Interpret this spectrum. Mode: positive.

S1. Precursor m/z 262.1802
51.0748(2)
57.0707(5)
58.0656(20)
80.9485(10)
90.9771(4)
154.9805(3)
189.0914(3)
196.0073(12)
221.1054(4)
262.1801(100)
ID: Composition C16H24NO2+; not identified further. A better scan would help confirm this. tR 19.8 min.

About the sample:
Mass spectrometer: Q-Exactive plus
Sample: dose: 0.1 relative concentration; method: MS1 resolution 35K, TOP4; run type: standard; material: NIST standard mixture
Data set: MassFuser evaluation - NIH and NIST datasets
